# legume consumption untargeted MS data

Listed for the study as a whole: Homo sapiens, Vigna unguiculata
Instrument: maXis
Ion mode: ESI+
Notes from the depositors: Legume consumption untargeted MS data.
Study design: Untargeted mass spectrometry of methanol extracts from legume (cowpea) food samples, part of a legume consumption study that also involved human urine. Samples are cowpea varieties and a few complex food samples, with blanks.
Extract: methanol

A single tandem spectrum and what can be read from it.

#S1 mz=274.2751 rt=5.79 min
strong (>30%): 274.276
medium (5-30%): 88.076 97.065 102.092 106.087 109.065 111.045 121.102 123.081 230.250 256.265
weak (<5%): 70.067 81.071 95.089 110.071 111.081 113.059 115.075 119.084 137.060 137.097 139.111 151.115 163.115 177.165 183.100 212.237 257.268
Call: [M+H]+ of C16H35NO2; a weak lead is Lauryldiethanolamine, CCCCCCCCCCCCN(CCO)CCO or something close to it.
Peak assignments: 274.276 C16H36NO2+ precursor; 256.265 C16H34NO+; 230.250 C14H32NO+; 121.102 C9H13+; 111.081 C7H11O+; 106.087 C4H12NO2+; 102.092 C5H12NO+; 97.065 C6H9O+; 88.076 C4H10NO+; 81.071 C6H9+
Chance of each structure: Lauryldiethanolamine, CCCCCCCCCCCCN(CCO)CCO as [M+H]+, p=58%; Palmitic acid, CCCCCCCCCCCCCCCC(=O)O as [M+NH4]+, p=33%; not listed, p=9%
